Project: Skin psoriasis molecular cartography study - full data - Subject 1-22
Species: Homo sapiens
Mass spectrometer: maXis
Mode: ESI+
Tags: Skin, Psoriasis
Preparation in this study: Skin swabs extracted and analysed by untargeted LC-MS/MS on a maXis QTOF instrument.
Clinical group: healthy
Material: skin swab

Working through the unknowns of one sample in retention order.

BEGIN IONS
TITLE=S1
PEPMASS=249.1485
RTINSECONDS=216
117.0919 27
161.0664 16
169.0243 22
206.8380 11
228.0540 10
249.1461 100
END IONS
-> Ion C15H21O3+, likely [M+H]+ of C15H20O3; structure open.

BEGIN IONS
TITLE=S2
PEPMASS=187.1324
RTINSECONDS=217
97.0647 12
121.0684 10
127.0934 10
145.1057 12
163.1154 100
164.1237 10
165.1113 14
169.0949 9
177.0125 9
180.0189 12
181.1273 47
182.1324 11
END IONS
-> The ion is C10H19O3+. This scan alone may not settle the call. Some main peaks are unassigned, so the spectrum may be mixed.

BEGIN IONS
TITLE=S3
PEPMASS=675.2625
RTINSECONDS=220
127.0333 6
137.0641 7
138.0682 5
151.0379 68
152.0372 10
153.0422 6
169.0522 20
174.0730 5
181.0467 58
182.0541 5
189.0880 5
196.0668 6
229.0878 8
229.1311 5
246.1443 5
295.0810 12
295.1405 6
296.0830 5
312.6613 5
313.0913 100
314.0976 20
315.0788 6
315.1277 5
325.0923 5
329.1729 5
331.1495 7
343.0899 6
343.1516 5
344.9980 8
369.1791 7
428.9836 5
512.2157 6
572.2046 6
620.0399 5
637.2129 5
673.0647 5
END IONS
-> [M+H]+ of C34H42O14; a weak lead is COc1cc(CC(CO)C(CO)Cc2ccc(OC3OC(COC(=O)c4ccc(O)c(OC)c4)C(O)C(O)C3O)c(OC)c2)ccc1O or something close to it. Likely class: Lignan glycosides. Confidence 0.53.
Ranked candidates for C34H42O14 [M+H]+: 53% COc1cc(CC(CO)C(CO)Cc2ccc(OC3OC(COC(=O)c4ccc(O)c(OC)c4)C(O)C(O)C3O)c(OC)c2)ccc1O; 47% other
Fragment ions: 343.1516 C20H23O5+; 331.1495 C26H19+; 329.1729 C20H25O4+; 325.0923 C15H17O8+; 315.1277 C11H23O10+; 313.0913 C14H17O8+; 295.1405 C12H23O8+; 295.0810 C14H15O7+; 151.0379 C8H7O3+

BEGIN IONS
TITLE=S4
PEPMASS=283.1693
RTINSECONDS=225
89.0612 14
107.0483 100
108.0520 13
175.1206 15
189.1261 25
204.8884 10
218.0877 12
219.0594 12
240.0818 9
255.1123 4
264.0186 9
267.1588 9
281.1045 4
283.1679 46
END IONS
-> Ion formula probably C19H23O2+. Confidence 0.82.
Fragment ions: 283.1679 C19H23O2+ (precursor); 189.1261 C13H17O+ (loss of C6H6O); 107.0483 C7H7O+

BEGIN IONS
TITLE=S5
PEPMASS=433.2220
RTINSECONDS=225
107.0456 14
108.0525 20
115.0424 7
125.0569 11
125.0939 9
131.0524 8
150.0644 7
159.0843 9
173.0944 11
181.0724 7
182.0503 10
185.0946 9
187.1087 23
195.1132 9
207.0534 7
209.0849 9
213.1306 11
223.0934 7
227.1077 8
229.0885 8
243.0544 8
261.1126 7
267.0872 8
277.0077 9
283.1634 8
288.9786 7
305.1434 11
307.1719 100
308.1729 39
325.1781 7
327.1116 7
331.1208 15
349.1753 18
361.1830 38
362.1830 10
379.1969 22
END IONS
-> Ion formula probably C24H33O7+. This scan alone may not settle the call. Some main peaks are unassigned, so the spectrum may be mixed.

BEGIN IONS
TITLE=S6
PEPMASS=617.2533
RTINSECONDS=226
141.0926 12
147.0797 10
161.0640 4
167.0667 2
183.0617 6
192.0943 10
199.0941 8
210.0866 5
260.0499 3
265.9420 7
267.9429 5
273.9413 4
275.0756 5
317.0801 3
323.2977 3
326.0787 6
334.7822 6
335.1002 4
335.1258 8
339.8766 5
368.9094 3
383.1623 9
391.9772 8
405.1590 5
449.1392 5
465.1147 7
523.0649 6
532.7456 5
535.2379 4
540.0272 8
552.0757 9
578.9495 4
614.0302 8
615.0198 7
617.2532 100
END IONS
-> Ion formula probably C30H42NaO12+. This scan alone may not settle the call.

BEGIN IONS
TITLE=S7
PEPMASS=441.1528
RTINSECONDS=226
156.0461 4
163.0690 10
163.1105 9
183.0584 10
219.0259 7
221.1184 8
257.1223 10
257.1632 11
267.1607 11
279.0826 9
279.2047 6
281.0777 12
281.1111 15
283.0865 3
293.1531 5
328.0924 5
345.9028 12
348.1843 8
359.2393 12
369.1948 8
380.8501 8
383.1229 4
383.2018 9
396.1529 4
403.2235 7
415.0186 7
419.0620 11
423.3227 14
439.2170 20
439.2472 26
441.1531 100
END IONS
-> Ion formula probably C22H26NaO8+. This scan alone may not settle the call.

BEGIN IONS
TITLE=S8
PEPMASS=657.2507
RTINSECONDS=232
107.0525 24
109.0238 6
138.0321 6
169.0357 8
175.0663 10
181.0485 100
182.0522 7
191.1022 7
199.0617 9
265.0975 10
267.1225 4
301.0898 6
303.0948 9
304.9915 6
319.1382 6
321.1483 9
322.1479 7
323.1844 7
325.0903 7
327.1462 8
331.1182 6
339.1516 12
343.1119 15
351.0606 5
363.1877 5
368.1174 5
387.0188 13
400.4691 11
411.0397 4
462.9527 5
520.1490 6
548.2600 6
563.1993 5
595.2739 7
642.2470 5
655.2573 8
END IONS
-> Ion formula probably C34H41O13+. This scan alone may not settle the call. Confidence 0.81.
Fragment ions: 387.0188 C14H11O13+; 343.1119 C26H15O+; 331.1182 C18H19O6+; 325.0903 C15H17O8+; 323.1844 C18H27O5+; 321.1483 C21H21O3+; 319.1382 C14H23O8+; 301.0898 C13H17O8+; 267.1225 C14H19O5+; 181.0485 C9H9O4+

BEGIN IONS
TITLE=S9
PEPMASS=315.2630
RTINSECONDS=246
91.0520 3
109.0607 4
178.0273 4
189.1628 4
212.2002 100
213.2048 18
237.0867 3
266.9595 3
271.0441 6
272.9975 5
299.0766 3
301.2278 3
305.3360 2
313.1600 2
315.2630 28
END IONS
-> Ion formula probably C17H35N2O3+. This scan alone may not settle the call. Confidence 0.84.
Fragment ions: 315.2630 C17H35N2O3+ (precursor); 212.2002 C13H26NO+

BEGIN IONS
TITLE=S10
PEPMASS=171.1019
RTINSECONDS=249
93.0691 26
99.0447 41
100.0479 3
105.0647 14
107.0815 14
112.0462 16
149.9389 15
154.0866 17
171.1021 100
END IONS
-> Ion C9H15O3+, likely [M+H]+ of C9H14O3; structure open.

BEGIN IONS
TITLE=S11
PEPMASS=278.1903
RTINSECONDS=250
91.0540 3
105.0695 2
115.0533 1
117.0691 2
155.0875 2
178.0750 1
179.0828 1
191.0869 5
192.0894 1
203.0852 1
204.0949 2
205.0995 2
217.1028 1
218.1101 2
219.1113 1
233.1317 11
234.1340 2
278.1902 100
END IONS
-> The ion is C20H24N+. This scan alone may not settle the call. Confidence 0.98.
Fragment ions: 278.1902 C20H24N+ (precursor); 233.1317 C18H17+ (loss of C2H7N); 218.1101 C17H14+•; 205.0995 C16H13+ (loss of C4H11N); 117.0691 C9H9+; 115.0533 C9H7+; 105.0695 C8H9+; 91.0540 C7H7+

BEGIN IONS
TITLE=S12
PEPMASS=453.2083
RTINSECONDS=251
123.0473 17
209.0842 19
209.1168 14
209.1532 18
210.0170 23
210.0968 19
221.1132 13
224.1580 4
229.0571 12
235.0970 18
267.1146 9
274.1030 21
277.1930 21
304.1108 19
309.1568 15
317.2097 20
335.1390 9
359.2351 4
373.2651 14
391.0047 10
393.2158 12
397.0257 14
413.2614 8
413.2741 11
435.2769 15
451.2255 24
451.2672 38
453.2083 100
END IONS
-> Ion formula probably C21H34NaO9+. Another ion of the same compound would help confirm this.

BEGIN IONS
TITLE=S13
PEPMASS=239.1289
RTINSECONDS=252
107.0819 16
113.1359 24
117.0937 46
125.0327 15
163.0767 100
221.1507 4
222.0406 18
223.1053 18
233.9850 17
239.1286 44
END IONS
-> Ion formula probably C13H19O4+. This scan alone may not settle the call.

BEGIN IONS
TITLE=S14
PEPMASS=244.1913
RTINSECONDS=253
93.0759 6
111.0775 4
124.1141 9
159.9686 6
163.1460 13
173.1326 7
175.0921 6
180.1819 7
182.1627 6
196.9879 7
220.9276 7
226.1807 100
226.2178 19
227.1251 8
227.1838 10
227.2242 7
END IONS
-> [M+H]+ of C13H25NO3; a weak lead is N-Undecanoylglycine, CCCCCCCCCCC(=O)NCC(=O)O or something close to it. Confidence 0.56.
Ranked candidates for C13H25NO3 [M+H]+: 56% N-Undecanoylglycine, CCCCCCCCCCC(=O)NCC(=O)O; 44% other
Fragment ions: 226.1807 C13H24NO2+ (loss of H2O); 173.1326 C13H17+ (loss of H9NO3)

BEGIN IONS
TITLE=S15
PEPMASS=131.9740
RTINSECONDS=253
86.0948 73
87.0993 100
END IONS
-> Reads as inorganic or metal-containing ion. This scan alone may not settle the call. Confidence 0.71.

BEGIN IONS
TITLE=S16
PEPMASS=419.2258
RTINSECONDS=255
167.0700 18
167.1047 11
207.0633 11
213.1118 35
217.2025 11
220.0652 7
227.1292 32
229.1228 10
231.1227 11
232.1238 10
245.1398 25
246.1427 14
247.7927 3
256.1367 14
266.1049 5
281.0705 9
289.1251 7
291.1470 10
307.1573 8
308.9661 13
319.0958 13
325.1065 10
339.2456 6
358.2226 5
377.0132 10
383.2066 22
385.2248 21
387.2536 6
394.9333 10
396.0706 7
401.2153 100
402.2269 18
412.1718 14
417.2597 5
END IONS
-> Ion formula probably C20H35O9+.
Fragment ions: 402.2269 C20H34O8+•; 401.2153 C20H33O8+ (loss of H2O); 383.2066 C20H31O7+ (loss of 2 H2O); 245.1398 C12H21O5+; 231.1227 C11H19O5+; 229.1228 C15H17O2+; 227.1292 C12H19O4+; 213.1118 C11H17O4+; 167.0700 C9H11O3+
